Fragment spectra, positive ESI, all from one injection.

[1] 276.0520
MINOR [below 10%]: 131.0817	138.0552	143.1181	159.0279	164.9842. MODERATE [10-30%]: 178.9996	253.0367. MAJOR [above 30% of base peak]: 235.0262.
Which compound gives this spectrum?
Likely metal adduct ion. RT = 117 s

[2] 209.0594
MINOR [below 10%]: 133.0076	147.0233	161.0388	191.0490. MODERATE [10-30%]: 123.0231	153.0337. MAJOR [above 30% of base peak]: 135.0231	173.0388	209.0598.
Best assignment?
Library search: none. Formula candidates: C14H9O2+ 0.82. Mass differences fit 2 H2O to 173.0388. RT = 118 s

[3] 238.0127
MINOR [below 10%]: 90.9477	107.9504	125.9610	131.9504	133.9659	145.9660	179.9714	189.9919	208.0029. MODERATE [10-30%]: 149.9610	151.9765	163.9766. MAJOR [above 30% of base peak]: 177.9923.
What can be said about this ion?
Likely inorganic or metal-containing ion. RT = 118 s

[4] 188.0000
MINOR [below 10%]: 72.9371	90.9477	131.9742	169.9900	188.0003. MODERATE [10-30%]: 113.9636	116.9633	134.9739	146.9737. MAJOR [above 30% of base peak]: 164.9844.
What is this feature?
Likely inorganic or metal-containing ion. RT = 118 s

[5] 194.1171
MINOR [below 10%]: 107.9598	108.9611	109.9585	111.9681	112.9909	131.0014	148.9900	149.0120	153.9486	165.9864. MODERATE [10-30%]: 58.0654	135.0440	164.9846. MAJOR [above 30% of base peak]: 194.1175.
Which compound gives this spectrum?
Best ion formula, uncertain: C11H16NO2+. RT = 118 s

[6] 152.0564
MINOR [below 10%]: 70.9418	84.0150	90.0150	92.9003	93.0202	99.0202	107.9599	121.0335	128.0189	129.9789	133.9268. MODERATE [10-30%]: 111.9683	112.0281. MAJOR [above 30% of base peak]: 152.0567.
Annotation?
Likely inorganic or metal-containing ion. This scan alone may not settle the call. RT = 119 s

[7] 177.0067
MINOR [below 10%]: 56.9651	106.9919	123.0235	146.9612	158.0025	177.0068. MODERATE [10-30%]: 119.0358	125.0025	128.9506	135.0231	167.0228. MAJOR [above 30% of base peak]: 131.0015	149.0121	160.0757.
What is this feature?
Likely calcium adduct ion: CaC5H8NO2Na+. RT = 119 s

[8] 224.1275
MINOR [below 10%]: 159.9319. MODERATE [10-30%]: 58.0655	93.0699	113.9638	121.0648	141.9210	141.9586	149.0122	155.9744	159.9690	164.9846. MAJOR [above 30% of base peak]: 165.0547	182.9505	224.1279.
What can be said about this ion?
Best ion formula, uncertain: C12H18NO3+. The call may need more than this one scan. RT = 120 s

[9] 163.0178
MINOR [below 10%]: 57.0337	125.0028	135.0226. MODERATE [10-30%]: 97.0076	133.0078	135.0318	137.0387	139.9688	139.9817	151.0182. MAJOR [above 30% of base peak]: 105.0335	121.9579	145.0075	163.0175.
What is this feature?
Best ion formula, uncertain: C12H3O+. Possibly formed in the source. RT = 120 s

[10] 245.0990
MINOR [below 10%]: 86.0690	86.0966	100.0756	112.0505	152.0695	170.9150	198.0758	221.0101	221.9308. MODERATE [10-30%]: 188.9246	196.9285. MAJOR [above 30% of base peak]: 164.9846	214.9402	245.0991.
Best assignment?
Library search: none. Formula: undetermined. Fragments with one fitting formula: 112.0505 C4H6N3O+, 100.0756 C5H10NO+. RT = 120 s

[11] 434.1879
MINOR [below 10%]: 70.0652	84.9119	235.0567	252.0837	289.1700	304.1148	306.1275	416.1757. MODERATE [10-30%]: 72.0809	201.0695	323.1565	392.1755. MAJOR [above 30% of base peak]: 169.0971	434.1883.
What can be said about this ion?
Best ion formula, uncertain: C17H32N5O4S2+. RT = 121 s.
Annotated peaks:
  434.1883 = C17H32N5O4S2+ precursor
  323.1565 = C12H27N4O2S2+
  306.1275 = C15H20N3O2S+
  304.1148 = C12H22N3O2S2+
  289.1700 = C12H25N4O2S+
  169.0971 = C8H13N2O2+
  72.0809 = C4H10N+
  70.0652 = C4H8N+

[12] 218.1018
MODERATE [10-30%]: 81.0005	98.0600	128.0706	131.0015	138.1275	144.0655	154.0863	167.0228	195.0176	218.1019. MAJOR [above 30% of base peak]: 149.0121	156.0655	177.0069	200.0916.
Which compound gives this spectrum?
C9H16NO5+; most likely C9H15NO5 as [M+H]+. No structure assigned. RT = 121 s

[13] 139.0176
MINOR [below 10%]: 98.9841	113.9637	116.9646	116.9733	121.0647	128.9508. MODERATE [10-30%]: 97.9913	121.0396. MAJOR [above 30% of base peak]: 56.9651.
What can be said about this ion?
Likely calcium adduct ion: CaC4H7N2O+. RT = 121 s

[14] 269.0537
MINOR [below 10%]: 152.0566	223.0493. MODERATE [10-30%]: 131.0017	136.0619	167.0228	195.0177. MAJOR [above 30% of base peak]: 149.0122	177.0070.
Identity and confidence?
Likely metal adduct ion. This scan alone may not settle the call. RT = 121 s

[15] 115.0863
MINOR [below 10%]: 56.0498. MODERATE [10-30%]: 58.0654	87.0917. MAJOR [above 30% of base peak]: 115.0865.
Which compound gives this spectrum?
Tentatively 1,3-Dimethyl-2-imidazolidinone, CN1CCN(C)C1=O (C5H10N2O, [M+H]+). RT = 122 s.
Chance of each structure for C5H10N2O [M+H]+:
  1,3-Dimethyl-2-imidazolidinone, CN1CCN(C)C1=O, p=0.68
  1-methylpiperazin-2-one, CN1CCNCC1=O, p=0.07
  not listed, p=0.25
Annotated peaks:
  115.0865 = C5H11N2O+ precursor
  87.0917 = C4H11N2+ loss of CO
  58.0654 = C3H8N+ loss of C2H3NO
  56.0498 = C3H6N+ loss of C2H5NO

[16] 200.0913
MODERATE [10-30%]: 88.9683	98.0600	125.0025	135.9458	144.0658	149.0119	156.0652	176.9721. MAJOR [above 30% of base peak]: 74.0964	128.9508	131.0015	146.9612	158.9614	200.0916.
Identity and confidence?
Composition C9H14NO4+; not identified further. This scan alone may not settle the call. Some main peaks are unassigned, so the spectrum may be mixed. RT = 122 s

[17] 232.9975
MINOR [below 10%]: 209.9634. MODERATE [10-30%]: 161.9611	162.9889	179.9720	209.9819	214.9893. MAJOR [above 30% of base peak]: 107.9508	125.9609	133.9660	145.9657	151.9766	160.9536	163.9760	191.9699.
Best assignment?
Likely inorganic or metal-containing ion. RT = 123 s

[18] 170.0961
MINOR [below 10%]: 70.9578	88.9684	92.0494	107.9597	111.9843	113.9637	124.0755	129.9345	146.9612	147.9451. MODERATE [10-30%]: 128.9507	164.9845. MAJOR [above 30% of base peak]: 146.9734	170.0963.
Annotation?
Likely inorganic or metal-containing ion. RT = 123 s

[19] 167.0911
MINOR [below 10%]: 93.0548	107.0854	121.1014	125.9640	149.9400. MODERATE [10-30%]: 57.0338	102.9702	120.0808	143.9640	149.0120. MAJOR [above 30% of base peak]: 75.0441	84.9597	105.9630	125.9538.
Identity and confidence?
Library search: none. Formula: undetermined. Fragments with one fitting formula: 93.0548 C3H9O3+, 75.0441 C3H7O2+. RT = 123 s

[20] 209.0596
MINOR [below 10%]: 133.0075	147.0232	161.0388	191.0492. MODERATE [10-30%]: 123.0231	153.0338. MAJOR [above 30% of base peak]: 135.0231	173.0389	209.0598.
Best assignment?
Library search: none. Formula: undetermined. Mass differences fit H2O to 191.0492, 2 H2O to 173.0389. RT = 123 s

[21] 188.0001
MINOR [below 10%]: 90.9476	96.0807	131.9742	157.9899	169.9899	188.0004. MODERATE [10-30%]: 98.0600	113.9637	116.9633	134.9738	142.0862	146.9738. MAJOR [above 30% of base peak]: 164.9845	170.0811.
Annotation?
Likely inorganic or metal-containing ion. RT = 124 s

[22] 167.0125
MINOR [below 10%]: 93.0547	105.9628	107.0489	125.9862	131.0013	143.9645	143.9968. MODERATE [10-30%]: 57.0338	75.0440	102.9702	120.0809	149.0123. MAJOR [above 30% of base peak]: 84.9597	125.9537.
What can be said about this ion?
Likely calcium adduct ion: CaC5H7N2O2+. This scan alone may not settle the call. RT = 125 s

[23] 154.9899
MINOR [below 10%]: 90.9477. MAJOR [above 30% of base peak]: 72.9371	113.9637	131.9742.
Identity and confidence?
Likely inorganic or metal-containing ion. RT = 125 s

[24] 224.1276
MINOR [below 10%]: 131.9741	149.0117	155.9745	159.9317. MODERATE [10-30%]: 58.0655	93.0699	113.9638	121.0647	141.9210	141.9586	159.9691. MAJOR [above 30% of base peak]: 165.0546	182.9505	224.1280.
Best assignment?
Best ion formula, uncertain: C12H18NO3+. This scan alone may not settle the call. RT = 126 s

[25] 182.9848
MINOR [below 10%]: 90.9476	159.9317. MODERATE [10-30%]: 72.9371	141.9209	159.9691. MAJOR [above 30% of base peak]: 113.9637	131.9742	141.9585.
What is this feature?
Likely inorganic or metal-containing ion. RT = 127 s

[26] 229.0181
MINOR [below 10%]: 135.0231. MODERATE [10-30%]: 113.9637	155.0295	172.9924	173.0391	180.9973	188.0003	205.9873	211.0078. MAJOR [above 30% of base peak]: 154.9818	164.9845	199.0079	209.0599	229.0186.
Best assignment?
Likely iron adduct ion: FeC5H17O4S+. This scan alone may not settle the call. RT = 127 s

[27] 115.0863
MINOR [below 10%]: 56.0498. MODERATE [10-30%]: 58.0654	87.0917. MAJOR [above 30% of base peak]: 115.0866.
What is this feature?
Tentatively 1,3-Dimethyl-2-imidazolidinone, CN1CCN(C)C1=O (C5H10N2O, [M+H]+). RT = 127 s.
Chance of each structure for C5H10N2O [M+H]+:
  1,3-Dimethyl-2-imidazolidinone, CN1CCN(C)C1=O, p=0.68
  1-methylpiperazin-2-one, CN1CCNCC1=O, p=0.07
  not listed, p=0.25
Annotated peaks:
  115.0866 = C5H11N2O+ precursor
  87.0917 = C4H11N2+ loss of CO
  58.0654 = C3H8N+ loss of C2H3NO
  56.0498 = C3H6N+ loss of C2H5NO

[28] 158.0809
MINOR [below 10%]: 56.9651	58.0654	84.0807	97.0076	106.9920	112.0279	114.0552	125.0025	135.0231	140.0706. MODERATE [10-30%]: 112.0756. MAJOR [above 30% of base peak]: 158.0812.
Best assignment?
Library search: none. Formula candidates: C7H12NO3+ 0.92. The first would be C7H11NO3 as [M+H]+. Assuming C7H12NO3+: main product ions: 140.0706 C7H10NO2+, 114.0552 C5H8NO2+, 112.0756 C6H10NO+, 84.0807 C5H10N+, 58.0654 C3H8N+. Mass differences fit H2O to 140.0706, CH2O2 to 112.0756. RT = 128 s

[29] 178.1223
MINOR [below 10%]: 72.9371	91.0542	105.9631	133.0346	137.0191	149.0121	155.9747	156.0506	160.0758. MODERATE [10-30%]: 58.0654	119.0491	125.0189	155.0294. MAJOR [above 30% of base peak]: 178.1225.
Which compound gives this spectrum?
Best ion formula, uncertain: C11H16NO+. RT = 128 s

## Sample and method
Source: Pan troglodytes
Instrument: Q Exactive
Sample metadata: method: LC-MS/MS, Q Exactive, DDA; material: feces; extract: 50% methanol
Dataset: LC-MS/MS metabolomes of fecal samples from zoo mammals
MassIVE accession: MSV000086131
